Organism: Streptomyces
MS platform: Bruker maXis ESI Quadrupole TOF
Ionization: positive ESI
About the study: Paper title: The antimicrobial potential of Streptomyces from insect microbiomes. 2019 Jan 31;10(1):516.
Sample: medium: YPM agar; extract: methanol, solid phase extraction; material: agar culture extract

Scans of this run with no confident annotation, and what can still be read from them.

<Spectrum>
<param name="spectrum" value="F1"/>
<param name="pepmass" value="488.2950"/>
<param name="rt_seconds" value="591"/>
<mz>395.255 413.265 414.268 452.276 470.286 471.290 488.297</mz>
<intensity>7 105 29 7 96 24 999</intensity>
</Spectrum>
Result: Likely glycocholic acid, CC(CCC(=O)NCC(=O)O)C1CCC2C3C(O)CC4CC(O)CCC4(C)C3CC(O)C12C or a close isomer (C26H43NO6, [M+Na]+). Estimated probability 0.81.
Annotated peaks: 413.265: C24H38NaO4+ | 470.286: C26H41NNaO5+ | 488.297: C26H43NNaO6+ precursor
Possible structures for C26H43NO6 [M+Na]+ (probability): glycocholic acid, CC(CCC(=O)NCC(=O)O)C1CCC2C3C(O)CC4CC(O)CCC4(C)C3CC(O)C12C 39% | CC(CCC(=O)NCC(=O)O)C1CCC2C3CC(O)C4CC(O)CCC4(C)C3CC(O)C12C 11% | CC(CCC(=O)NCC(=O)O)C1CCC2C3(O)CCC4CC(O)CCC4(C)C3CC(O)C12C 5% | not listed 45%

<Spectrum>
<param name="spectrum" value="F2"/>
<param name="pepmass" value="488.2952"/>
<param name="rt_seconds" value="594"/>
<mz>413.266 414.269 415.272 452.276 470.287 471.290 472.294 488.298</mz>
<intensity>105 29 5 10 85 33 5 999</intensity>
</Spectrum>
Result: Likely glycocholic acid, CC(CCC(=O)NCC(=O)O)C1CCC2C3C(O)CC4CC(O)CCC4(C)C3CC(O)C12C or a close isomer (C26H43NO6, [M+Na]+). Class: Steroids and steroid derivatives. Estimated probability 0.81.
Annotated peaks: 413.266: C24H38NaO4+ | 470.287: C26H41NNaO5+ | 488.298: C26H43NNaO6+ precursor
Possible structures for C26H43NO6 [M+Na]+ (probability): glycocholic acid, CC(CCC(=O)NCC(=O)O)C1CCC2C3C(O)CC4CC(O)CCC4(C)C3CC(O)C12C 39% | CC(CCC(=O)NCC(=O)O)C1CCC2C3CC(O)C4CC(O)CCC4(C)C3CC(O)C12C 11% | CC(CCC(=O)NCC(=O)O)C1CCC2C3(O)CCC4CC(O)CCC4(C)C3CC(O)C12C 5% | not listed 45%

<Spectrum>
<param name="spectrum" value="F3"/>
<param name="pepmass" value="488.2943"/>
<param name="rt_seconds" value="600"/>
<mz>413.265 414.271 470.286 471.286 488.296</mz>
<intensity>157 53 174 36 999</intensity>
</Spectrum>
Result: Likely glycocholic acid, CC(CCC(=O)NCC(=O)O)C1CCC2C3C(O)CC4CC(O)CCC4(C)C3CC(O)C12C or a close isomer (C26H43NO6, [M+Na]+). Estimated probability 0.81.
Annotated peaks: 413.265: C24H38NaO4+ | 470.286: C26H41NNaO5+ | 488.296: C26H43NNaO6+ precursor
Possible structures for C26H43NO6 [M+Na]+ (probability): glycocholic acid, CC(CCC(=O)NCC(=O)O)C1CCC2C3C(O)CC4CC(O)CCC4(C)C3CC(O)C12C 39% | CC(CCC(=O)NCC(=O)O)C1CCC2C3CC(O)C4CC(O)CCC4(C)C3CC(O)C12C 11% | CC(CCC(=O)NCC(=O)O)C1CCC2C3(O)CCC4CC(O)CCC4(C)C3CC(O)C12C 5% | not listed 45%

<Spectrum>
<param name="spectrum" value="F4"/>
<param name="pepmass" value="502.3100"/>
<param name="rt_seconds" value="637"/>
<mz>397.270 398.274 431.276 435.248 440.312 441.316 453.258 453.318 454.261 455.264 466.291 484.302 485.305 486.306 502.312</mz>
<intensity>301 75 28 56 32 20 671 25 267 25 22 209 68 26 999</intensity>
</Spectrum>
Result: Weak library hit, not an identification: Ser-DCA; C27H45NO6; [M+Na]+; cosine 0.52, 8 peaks. Formula candidates: C24H44N3O8+ (90% of fragment height). Top candidate: [M+H]+ of C24H43N3O8. If C24H44N3O8+: fragment formulas: 484.302 C24H42N3O7+, 453.258 C23H37N2O7+, 440.312 C23H42N3O5+, 435.248 C23H35N2O6+, 431.276 C21H39N2O7+, 397.270 C21H37N2O5+. Losses from the precursor: H2O to 484.302.

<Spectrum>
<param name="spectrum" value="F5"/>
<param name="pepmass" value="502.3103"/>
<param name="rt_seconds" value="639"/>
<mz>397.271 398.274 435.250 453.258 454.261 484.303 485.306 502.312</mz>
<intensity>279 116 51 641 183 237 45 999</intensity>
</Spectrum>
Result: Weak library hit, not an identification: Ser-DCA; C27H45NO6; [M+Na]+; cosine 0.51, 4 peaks. Formula candidates: C24H44N3O8+ (100% of fragment height). Losses from the precursor: H2O to 484.303.

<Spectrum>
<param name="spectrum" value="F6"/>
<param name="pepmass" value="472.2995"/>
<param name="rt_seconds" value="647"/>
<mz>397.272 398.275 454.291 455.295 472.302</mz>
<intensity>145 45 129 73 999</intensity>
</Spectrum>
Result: [M+Na]+ of C26H43NO5; best candidate, uncertain: glycodeoxycholic acid, CC(CCC(=O)NCC(=O)O)C1CCC2C3CCC4CC(O)CCC4(C)C3CC(O)C12C. Class: Steroids and steroid derivatives. Estimated probability 0.68.
Annotated peaks: 397.272: C24H38NaO3+ | 454.291: C26H41NNaO4+ | 472.302: C26H43NNaO5+ precursor
Possible structures for C26H43NO5 [M+Na]+ (probability): glycodeoxycholic acid, CC(CCC(=O)NCC(=O)O)C1CCC2C3CCC4CC(O)CCC4(C)C3CC(O)C12C 68% | Glycoursodeoxycholic acid, CC(CCC(=O)NCC(=O)O)C1CCC2C3C(O)CC4CC(O)CCC4(C)C3CCC12C 4% | Glycohyodeoxycholic acid, CC(CCC(=O)NCC(=O)O)C1CCC2C3CC(O)C4CC(O)CCC4(C)C3CCC12C 4% | not listed 24%

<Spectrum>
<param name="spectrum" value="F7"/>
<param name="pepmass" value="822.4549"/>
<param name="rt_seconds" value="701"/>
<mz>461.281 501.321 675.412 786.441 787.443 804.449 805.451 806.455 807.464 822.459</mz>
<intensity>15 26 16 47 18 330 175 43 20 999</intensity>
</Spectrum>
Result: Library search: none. No confident formula. Losses from the precursor: H2O to 804.449, 2 H2O to 786.441.

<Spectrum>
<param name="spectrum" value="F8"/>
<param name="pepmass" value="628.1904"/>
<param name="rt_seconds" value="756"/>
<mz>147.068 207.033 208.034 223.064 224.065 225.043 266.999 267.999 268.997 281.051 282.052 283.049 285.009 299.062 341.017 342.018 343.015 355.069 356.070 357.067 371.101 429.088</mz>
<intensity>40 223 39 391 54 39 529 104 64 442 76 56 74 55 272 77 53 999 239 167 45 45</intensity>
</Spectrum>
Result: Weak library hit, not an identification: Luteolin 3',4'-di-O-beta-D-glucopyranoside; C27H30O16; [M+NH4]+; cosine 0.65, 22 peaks. No confident formula.

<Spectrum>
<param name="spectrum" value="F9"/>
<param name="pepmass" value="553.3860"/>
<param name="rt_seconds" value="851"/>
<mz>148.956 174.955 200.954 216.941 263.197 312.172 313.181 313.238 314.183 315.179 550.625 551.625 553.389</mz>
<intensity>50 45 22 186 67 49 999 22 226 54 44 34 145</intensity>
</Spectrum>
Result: Tentative composition C30H58NaO5S+. Estimated probability 0.71.
Annotated peaks: 263.197: C15H28NaO2+ | 553.389: C30H58NaO5S+ precursor
Possible structures for C30H58O5S [M+Na]+ (probability): Didodecyl 3,3'-sulphinylbispropionate, CCCCCCCCCCCCOC(=O)CC[S+]([O-])CCC(=O)OCCCCCCCCCCCC 37% | not listed 63%

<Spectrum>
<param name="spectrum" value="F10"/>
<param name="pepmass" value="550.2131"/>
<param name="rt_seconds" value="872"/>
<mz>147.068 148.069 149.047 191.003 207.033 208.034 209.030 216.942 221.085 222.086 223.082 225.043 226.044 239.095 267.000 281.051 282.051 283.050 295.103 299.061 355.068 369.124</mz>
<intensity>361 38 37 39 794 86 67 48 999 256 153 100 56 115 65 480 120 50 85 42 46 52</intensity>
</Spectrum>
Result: Reads as siloxane background ion. Estimated probability 0.95.

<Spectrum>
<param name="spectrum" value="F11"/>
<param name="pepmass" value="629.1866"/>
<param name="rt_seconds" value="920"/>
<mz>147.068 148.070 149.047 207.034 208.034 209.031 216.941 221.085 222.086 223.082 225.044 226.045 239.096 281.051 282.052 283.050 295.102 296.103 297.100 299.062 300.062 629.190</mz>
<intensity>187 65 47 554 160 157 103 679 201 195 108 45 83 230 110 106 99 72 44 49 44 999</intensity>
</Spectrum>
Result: Reads as siloxane background ion. Estimated probability 0.95.

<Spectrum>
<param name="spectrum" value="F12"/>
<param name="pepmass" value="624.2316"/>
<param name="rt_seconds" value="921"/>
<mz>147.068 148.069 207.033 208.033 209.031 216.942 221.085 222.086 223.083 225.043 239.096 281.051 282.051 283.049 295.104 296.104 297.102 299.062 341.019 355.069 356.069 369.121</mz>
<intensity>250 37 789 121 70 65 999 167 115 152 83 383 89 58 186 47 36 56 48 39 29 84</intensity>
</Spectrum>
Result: Reads as siloxane background ion. Estimated probability 0.95.
